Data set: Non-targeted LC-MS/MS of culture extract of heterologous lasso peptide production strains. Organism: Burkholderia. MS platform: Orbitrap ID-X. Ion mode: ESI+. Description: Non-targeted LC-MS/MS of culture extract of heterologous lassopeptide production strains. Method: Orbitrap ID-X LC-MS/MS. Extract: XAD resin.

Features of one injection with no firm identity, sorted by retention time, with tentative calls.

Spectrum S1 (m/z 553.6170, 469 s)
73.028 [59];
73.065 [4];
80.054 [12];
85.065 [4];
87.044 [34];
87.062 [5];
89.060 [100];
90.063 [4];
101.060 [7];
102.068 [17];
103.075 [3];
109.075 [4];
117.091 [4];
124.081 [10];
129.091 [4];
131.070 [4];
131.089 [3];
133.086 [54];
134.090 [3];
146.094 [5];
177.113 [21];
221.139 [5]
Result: By mass alone: 101.060 C5H9O2+, 89.060 C4H9O2+, 87.044 C4H7O2+, 73.028 C3H5O2+.

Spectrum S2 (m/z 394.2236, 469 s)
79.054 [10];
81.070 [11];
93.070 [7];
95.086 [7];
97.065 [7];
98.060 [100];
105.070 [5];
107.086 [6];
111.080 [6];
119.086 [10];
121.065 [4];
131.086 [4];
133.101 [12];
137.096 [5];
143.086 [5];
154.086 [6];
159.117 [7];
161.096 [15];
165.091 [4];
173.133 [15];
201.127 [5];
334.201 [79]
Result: Likely Spliceostatin G, CC(=O)OC(C)C=CC(=O)NC1CC(C)C(CC=C(C)C=CC(=O)O)OC1C (C21H31NO6, [M+H]+).
Chance of each structure for C21H31NO6 [M+H]+: Spliceostatin G, CC(=O)OC(C)C=CC(=O)NC1CC(C)C(CC=C(C)C=CC(=O)O)OC1C (0.72); other (0.28)
Fragment ions: m/z 79.054 C6H7+; m/z 81.070 C6H9+; m/z 93.070 C7H9+; m/z 95.086 C7H11+; m/z 97.065 C6H9O+; m/z 98.060 C5H8NO+; m/z 105.070 C8H9+; m/z 107.086 C8H11+; m/z 111.080 C7H11O+; m/z 119.086 C9H11+; m/z 137.096 C9H13O+; m/z 143.086 C11H11+; m/z 154.086 C8H12NO2+; m/z 159.117 C12H15+; m/z 161.096 C11H13O+; m/z 173.133 C13H17+; m/z 201.127 C14H17O+; m/z 334.201 C19H28NO4+ loss of C2H4O2

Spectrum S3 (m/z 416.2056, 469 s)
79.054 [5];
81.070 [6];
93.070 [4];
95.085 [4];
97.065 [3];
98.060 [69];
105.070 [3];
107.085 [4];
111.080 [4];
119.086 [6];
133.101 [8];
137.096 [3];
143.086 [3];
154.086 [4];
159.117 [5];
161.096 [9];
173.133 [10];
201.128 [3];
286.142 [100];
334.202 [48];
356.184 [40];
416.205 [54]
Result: [M+Na]+ of C21H31NO6; best candidate, uncertain: Spliceostatin G, CC(=O)OC(C)C=CC(=O)NC1CC(C)C(CC=C(C)C=CC(=O)O)OC1C. This ion alone may not settle the call.
Fragment ions: m/z 79.054 C6H7+; m/z 81.070 C6H9+; m/z 93.070 C7H9+; m/z 98.060 C5H8NO+; m/z 107.085 C8H11+; m/z 119.086 C9H11+; m/z 159.117 C12H15+; m/z 161.096 C11H13O+; m/z 173.133 C13H17+; m/z 286.142 C15H21NNaO3+; m/z 334.202 C19H28NO4+ loss of C2H3NaO2; m/z 356.184 C19H27NNaO4+ loss of C2H4O2; m/z 416.205 C21H31NNaO6+ (precursor)

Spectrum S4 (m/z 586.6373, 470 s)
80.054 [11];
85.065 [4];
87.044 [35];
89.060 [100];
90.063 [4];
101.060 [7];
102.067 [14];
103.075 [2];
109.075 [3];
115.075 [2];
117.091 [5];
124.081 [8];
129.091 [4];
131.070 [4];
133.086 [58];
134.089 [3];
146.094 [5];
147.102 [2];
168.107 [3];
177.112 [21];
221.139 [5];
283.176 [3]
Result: By mass alone: 117.091 C6H13O2+, 101.060 C5H9O2+, 89.060 C4H9O2+, 87.044 C4H7O2+.

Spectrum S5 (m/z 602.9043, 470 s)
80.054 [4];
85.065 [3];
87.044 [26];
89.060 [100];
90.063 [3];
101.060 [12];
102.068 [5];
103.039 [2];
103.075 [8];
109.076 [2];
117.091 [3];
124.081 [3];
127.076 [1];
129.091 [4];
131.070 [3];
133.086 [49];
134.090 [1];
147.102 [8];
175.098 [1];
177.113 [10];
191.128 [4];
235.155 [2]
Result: By mass alone: 147.102 C7H15O3+, 103.075 C5H11O2+, 101.060 C5H9O2+, 89.060 C4H9O2+, 87.044 C4H7O2+.

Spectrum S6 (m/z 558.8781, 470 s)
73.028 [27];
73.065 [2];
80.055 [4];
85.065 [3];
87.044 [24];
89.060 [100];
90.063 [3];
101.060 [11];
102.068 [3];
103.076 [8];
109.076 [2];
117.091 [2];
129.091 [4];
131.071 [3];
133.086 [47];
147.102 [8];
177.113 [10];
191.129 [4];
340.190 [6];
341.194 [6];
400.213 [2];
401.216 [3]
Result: By mass alone: 147.102 C7H15O3+, 103.076 C5H11O2+, 101.060 C5H9O2+, 89.060 C4H9O2+, 87.044 C4H7O2+, 73.028 C3H5O2+.

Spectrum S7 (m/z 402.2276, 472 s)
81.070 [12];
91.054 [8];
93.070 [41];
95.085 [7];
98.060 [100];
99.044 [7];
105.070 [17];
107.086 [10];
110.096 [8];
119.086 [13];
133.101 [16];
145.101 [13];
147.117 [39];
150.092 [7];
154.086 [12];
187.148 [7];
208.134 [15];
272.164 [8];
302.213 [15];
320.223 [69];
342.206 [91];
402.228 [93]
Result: Losses from the precursor: C2H4O2 to 342.206. By mass alone: 154.086 C8H12NO2+, 150.092 C9H12NO+, 147.117 C11H15+, 145.101 C11H13+, 119.086 C9H11+, 110.096 C7H12N+, 107.086 C8H11+, 105.070 C8H9+, 99.044 C5H7O2+, 98.060 C5H8NO+, 95.085 C7H11+, 93.070 C7H9+, 91.054 C7H7+, 81.070 C6H9+.

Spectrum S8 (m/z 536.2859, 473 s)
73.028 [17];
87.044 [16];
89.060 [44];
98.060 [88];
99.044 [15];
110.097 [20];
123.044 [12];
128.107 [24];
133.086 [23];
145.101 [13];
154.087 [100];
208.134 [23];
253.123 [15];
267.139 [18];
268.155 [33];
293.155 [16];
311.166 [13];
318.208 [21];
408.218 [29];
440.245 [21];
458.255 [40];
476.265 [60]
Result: Tentatively Thailanstatin A, CC(=O)OC(C)C=CC(=O)NC1CC(C)C(CC=C(C)C=CC2OC(CC(=O)O)CC3(CO3)C2O)OC1C or a related isomer (C28H41NO9, [M+H]+).
Chance of each structure for C28H41NO9 [M+H]+: Thailanstatin A, CC(=O)OC(C)C=CC(=O)NC1CC(C)C(CC=C(C)C=CC2OC(CC(=O)O)CC3(CO3)C2O)OC1C (0.26); other (0.74)
Fragment ions: m/z 73.028 C3H5O2+; m/z 87.044 C4H7O2+; m/z 89.060 C4H9O2+; m/z 98.060 C5H8NO+; m/z 99.044 C5H7O2+; m/z 110.097 C7H12N+; m/z 123.044 C7H7O2+; m/z 128.107 C7H14NO+; m/z 145.101 C11H13+; m/z 154.087 C8H12NO2+; m/z 208.134 C12H18NO2+; m/z 253.123 C17H17O2+; m/z 267.139 C18H19O2+; m/z 268.155 C14H22NO4+; m/z 408.218 C25H30NO4+; m/z 440.245 C26H34NO5+ loss of C2H8O4; m/z 458.255 C26H36NO6+ loss of C2H6O3; m/z 476.265 C26H38NO7+ loss of C2H4O2

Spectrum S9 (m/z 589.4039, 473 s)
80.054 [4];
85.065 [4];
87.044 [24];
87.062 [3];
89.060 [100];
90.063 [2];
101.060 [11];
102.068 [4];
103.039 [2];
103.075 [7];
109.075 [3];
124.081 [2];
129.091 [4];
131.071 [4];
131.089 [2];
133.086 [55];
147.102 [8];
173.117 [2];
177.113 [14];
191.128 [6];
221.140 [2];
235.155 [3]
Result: By mass alone: 147.102 C7H15O3+, 103.075 C5H11O2+, 101.060 C5H9O2+, 89.060 C4H9O2+, 87.044 C4H7O2+.

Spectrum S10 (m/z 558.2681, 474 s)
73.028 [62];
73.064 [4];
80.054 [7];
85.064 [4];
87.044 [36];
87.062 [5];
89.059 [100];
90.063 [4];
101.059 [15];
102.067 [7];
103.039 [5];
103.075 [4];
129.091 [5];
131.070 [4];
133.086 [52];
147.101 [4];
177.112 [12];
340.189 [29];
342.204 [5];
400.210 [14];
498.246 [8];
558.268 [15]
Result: Ion C28H41NNaO9+, likely [M+Na]+ of C28H41NO9; structure open. This scan alone may not settle the call.
Chance of each structure for C28H41NO9 [M+Na]+: Thailanstatin A, CC(=O)OC(C)C=CC(=O)NC1CC(C)C(CC=C(C)C=CC2OC(CC(=O)O)CC3(CO3)C2O)OC1C (0.30); other (0.70)
Fragment ions: m/z 73.028 C3H5O2+; m/z 73.064 C4H9O+; m/z 87.044 C4H7O2+; m/z 89.059 C4H9O2+; m/z 101.059 C5H9O2+; m/z 103.039 C4H7O3+; m/z 103.075 C5H11O2+; m/z 129.091 C7H13O2+; m/z 131.070 C6H11O3+; m/z 147.101 C7H15O3+; m/z 177.112 C8H17O4+; m/z 340.189 C19H27NNaO3+; m/z 342.204 C19H29NNaO3+; m/z 400.210 C21H31NNaO5+; m/z 498.246 C26H37NNaO7+ loss of C2H4O2; m/z 558.268 C28H41NNaO9+ (precursor)

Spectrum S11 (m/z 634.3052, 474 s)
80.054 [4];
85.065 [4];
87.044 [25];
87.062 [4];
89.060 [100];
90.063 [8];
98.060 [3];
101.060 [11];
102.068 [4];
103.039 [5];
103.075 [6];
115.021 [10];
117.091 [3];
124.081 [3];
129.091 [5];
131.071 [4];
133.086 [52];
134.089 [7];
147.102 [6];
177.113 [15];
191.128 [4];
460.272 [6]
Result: By mass alone: 147.102 C7H15O3+, 103.075 C5H11O2+, 103.039 C4H7O3+, 101.060 C5H9O2+, 89.060 C4H9O2+, 87.044 C4H7O2+. Tentative formulas, best first: C33H48NO9S+ (85% of fragment height).

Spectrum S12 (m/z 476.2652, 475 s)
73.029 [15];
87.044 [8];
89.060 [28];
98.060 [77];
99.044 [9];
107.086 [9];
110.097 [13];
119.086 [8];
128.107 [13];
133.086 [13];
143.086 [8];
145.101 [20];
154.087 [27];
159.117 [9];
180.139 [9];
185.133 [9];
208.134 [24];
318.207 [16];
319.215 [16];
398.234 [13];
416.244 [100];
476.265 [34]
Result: Ion C26H38NO7+, likely [M+H]+ of C26H37NO7; structure open.
Fragment ions: m/z 73.029 C3H5O2+; m/z 87.044 C4H7O2+; m/z 98.060 C5H8NO+; m/z 99.044 C5H7O2+; m/z 107.086 C8H11+; m/z 110.097 C7H12N+; m/z 119.086 C9H11+; m/z 128.107 C7H14NO+; m/z 143.086 C11H11+; m/z 145.101 C11H13+; m/z 154.087 C8H12NO2+; m/z 159.117 C12H15+; m/z 180.139 C11H18NO+; m/z 185.133 C14H17+; m/z 208.134 C12H18NO2+; m/z 318.207 C19H28NO3+; m/z 319.215 C19H29NO3+•; m/z 398.234 C24H32NO4+ loss of C2H6O3; m/z 416.244 C24H34NO5+ loss of C2H4O2; m/z 476.265 C26H38NO7+ (precursor)

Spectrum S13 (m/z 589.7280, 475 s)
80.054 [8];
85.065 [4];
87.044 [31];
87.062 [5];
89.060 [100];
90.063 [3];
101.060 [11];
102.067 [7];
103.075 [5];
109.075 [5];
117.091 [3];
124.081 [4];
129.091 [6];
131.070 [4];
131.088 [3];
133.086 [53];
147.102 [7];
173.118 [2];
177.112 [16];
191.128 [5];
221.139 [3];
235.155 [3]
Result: By mass alone: 147.102 C7H15O3+, 129.091 C7H13O2+, 103.075 C5H11O2+, 101.060 C5H9O2+, 89.060 C4H9O2+, 87.044 C4H7O2+.

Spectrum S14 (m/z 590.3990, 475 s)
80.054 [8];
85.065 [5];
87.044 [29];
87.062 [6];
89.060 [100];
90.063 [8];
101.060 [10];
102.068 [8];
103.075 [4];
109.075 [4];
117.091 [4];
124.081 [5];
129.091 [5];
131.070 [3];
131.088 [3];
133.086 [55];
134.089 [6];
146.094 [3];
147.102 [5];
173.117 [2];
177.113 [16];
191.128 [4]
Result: By mass alone: 147.102 C7H15O3+, 129.091 C7H13O2+, 101.060 C5H9O2+, 89.060 C4H9O2+, 87.044 C4H7O2+, 85.065 C5H9O+.

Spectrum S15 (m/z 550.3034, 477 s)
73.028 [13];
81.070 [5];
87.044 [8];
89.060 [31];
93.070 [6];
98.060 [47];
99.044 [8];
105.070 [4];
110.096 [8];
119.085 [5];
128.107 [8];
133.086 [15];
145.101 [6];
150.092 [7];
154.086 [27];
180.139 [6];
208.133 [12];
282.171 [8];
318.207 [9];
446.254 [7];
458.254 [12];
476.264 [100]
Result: Ion C29H44NO9+, likely [M+H]+ of C29H43NO9; structure open.
Chance of each structure for C29H43NO9 [M+H]+: COC(=O)CC1CC2(CO2)C(O)C(C=CC(C)=CCC2OC(C)C(NC(=O)C=CC(C)OC(C)=O)CC2C)O1 (0.12); CCC(=O)OC(C)C=CC(=O)NC1CC(C)C(CC=C(C)C=CC2OC(CC(=O)O)CC3(CO3)C2O)OC1C (in silico) (0.08); COC1CC2(CO2)C(OC(C)=O)C(C=CC(C)=CCC2OC(C)C(NC(=O)C=CC(C)OC(C)=O)CC2C)O1 (0.04); other (0.76)
Fragment ions: m/z 73.028 C3H5O2+; m/z 81.070 C6H9+; m/z 87.044 C4H7O2+; m/z 89.060 C4H9O2+; m/z 93.070 C7H9+; m/z 98.060 C5H8NO+; m/z 99.044 C5H7O2+; m/z 105.070 C8H9+; m/z 110.096 C7H12N+; m/z 119.085 C9H11+; m/z 128.107 C7H14NO+; m/z 145.101 C11H13+; m/z 150.092 C9H12NO+; m/z 154.086 C8H12NO2+; m/z 180.139 C11H18NO+; m/z 208.133 C12H18NO2+; m/z 318.207 C19H28NO3+; m/z 446.254 C25H36NO6+; m/z 458.254 C26H36NO6+ loss of C3H8O3; m/z 476.264 C26H38NO7+ loss of C3H6O2

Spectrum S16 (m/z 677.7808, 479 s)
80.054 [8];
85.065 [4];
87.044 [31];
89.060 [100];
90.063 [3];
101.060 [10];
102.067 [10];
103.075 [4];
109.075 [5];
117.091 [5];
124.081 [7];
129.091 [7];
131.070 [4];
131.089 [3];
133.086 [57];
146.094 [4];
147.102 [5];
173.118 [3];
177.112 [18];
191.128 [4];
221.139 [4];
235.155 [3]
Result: By mass alone: 129.091 C7H13O2+, 101.060 C5H9O2+, 89.060 C4H9O2+, 87.044 C4H7O2+.

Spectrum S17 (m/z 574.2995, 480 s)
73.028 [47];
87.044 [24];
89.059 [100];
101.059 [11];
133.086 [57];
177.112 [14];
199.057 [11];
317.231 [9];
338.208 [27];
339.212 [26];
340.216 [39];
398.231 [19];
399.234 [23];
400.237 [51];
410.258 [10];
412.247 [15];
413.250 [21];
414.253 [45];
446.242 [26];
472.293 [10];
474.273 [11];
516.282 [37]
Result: Ion C29H45NNaO9+, likely [M+Na]+ of C29H45NO9; structure open. This ion alone may not settle the call.
Fragment ions: m/z 73.028 C3H5O2+; m/z 87.044 C4H7O2+; m/z 89.059 C4H9O2+; m/z 101.059 C5H9O2+; m/z 177.112 C8H17O4+; m/z 199.057 C7H12NaO5+; m/z 317.231 C17H33O5+; m/z 338.208 C20H29NNaO2+; m/z 339.212 C26H27+; m/z 398.231 C22H33NNaO4+; m/z 399.234 C19H36NaO7+; m/z 412.247 C25H34NO4+; m/z 413.250 C20H38NaO7+

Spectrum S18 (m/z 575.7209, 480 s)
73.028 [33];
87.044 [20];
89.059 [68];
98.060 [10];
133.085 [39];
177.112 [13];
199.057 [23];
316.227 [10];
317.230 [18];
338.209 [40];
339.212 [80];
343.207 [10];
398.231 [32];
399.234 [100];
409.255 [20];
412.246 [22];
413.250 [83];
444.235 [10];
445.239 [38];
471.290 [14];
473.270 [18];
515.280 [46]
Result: By mass alone: 98.060 C5H8NO+, 89.059 C4H9O2+, 87.044 C4H7O2+, 73.028 C3H5O2+.

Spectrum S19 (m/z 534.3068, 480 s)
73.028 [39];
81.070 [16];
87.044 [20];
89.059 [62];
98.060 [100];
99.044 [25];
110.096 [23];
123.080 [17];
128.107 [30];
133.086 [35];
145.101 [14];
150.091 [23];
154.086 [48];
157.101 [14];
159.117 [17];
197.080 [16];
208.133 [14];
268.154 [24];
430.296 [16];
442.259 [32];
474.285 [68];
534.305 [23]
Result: Tentatively CC(=O)OC(C)C=CC(=O)NC1CC(C)C(CC=C(C)C=CC2OC(CC(=O)O)CC3(CO3)C2C)OC1C or a related isomer (C29H43NO8, [M+H]+).
Fragment ions: m/z 73.028 C3H5O2+; m/z 81.070 C6H9+; m/z 87.044 C4H7O2+; m/z 98.060 C5H8NO+; m/z 99.044 C5H7O2+; m/z 110.096 C7H12N+; m/z 123.080 C8H11O+; m/z 128.107 C7H14NO+; m/z 145.101 C11H13+; m/z 150.091 C9H12NO+; m/z 154.086 C8H12NO2+; m/z 157.101 C12H13+; m/z 159.117 C12H15+; m/z 197.080 C10H13O4+; m/z 208.133 C12H18NO2+; m/z 268.154 C14H22NO4+; m/z 430.296 C26H40NO4+; m/z 442.259 C26H36NO5+ loss of C3H8O3; m/z 474.285 C27H40NO6+ loss of C2H4O2; m/z 534.305 C29H44NO8+ (precursor)

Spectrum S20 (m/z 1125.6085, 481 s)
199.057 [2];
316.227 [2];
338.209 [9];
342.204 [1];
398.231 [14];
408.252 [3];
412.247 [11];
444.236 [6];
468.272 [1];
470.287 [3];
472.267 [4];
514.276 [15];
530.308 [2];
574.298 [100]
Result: Composition C58H90N2NaO18+; not identified further. This ion alone may not settle the call. Much of the strong signal is not assigned to this ion.

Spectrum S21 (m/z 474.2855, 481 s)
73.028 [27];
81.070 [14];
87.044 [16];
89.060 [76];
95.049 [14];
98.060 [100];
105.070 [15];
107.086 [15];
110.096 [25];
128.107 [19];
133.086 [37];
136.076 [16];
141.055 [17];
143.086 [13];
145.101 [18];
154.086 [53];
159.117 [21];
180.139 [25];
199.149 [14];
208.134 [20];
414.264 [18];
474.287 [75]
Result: Tentatively CC(=O)OC(C)C=CC(=O)NC1CC(C)C(CC=C(C)C=CC2OC(C)CC3(CO3)C2O)OC1C or a related isomer (C27H41NO7, [M+H-H2O]+).
Chance of each structure: CC(=O)OC(C)C=CC(=O)NC1CC(C)C(CC=C(C)C=CC2OC(C)CC3(CO3)C2O)OC1C as [M+H-H2O]+ (0.11); CC(=O)OC(C)C=CC(=O)NC1CC(C)C(CC=C(C)C=CC2CC3(CO3)CC(C)(O)O2)OC1C as [M+H-H2O]+ (0.04); CC(=O)OC(C)C=CC(=O)NC1CC(C)C(CC=C(C)C=CC2CC3(C=C(C)O2)CO3)OC1C as [M+H]+ (in silico) (0.03); other (0.82)
Fragment ions: m/z 73.028 C3H5O2+; m/z 81.070 C6H9+; m/z 87.044 C4H7O2+; m/z 95.049 C6H7O+; m/z 98.060 C5H8NO+; m/z 105.070 C8H9+; m/z 107.086 C8H11+; m/z 110.096 C7H12N+; m/z 128.107 C7H14NO+; m/z 136.076 C8H10NO+; m/z 141.055 C7H9O3+; m/z 143.086 C11H11+; m/z 145.101 C11H13+; m/z 154.086 C8H12NO2+; m/z 159.117 C12H15+; m/z 180.139 C11H18NO+; m/z 199.149 C15H19+; m/z 208.134 C12H18NO2+; m/z 414.264 C25H36NO4+ loss of C2H4O2; m/z 474.287 C27H40NO6+ (precursor)

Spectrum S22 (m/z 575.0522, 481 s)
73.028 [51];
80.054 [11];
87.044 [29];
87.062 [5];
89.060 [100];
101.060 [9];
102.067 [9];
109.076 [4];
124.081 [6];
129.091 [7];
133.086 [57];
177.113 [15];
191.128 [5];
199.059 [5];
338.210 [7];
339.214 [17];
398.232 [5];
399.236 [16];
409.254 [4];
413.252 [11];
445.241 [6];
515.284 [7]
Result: Tentative formulas, best first: C21H19O19+ (59% of fragment height). Assuming C21H19O19+: main product ions: 101.060 C5H9O2+, 89.060 C4H9O2+, 87.044 C4H7O2+, 73.028 C3H5O2+.
